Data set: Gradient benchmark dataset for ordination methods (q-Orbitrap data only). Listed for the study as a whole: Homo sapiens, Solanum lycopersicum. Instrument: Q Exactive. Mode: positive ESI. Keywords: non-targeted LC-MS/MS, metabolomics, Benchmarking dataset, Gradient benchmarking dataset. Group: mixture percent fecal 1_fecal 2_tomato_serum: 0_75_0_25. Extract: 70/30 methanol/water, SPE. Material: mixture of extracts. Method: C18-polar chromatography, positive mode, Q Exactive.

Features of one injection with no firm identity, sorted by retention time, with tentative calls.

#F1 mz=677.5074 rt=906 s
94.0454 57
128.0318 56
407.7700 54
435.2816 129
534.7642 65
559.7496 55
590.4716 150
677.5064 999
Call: Ion formula probably C37H70N2NaO7+.

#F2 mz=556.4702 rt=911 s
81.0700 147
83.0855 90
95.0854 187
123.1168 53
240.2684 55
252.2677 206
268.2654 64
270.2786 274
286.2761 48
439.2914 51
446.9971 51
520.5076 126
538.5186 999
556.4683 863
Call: Low-mass fragments fit 123.1168 C9H15+, 95.0854 C7H11+, 83.0855 C6H11+, 81.0700 C6H9+. No confident formula. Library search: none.

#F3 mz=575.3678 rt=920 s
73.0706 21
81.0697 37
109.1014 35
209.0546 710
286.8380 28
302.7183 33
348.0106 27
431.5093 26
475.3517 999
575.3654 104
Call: Ranked ion formulas (unconfirmed): C28H57NaO8P+ 0.56. If right, neutral C28H57O8P, [M+Na]+. Assuming C28H57NaO8P+: fragment formulas: 475.3517 C24H53NaO5P+, 209.0546 C5H15NaO5P+. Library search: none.

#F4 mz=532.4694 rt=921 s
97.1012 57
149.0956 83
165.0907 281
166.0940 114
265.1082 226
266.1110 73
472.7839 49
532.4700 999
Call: Low-mass fragments fit 149.0956 C10H13O+, 97.1012 C7H13+. No confident formula. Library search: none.

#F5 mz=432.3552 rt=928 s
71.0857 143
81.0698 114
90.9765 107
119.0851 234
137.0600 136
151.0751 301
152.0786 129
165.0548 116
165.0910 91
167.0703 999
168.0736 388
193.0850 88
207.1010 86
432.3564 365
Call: Low-mass fragments fit 165.0910 C10H13O2+, 137.0600 C8H9O2+, 119.0851 C9H11+, 81.0698 C6H9+, 71.0857 C5H11+. No confident formula. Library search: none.

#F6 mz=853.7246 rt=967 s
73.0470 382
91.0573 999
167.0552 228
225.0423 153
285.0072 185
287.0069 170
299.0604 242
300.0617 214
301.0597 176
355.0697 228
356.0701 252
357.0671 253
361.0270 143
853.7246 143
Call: No confident formula. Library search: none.

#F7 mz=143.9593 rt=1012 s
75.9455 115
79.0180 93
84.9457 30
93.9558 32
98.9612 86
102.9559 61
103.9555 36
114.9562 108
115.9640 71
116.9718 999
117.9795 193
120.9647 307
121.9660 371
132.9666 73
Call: Reads as inorganic or metal-containing ion.

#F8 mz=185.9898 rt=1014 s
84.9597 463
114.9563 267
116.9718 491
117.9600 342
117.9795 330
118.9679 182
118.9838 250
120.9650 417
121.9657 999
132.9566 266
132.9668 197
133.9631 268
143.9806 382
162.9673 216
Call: Reads as inorganic or metal-containing ion.
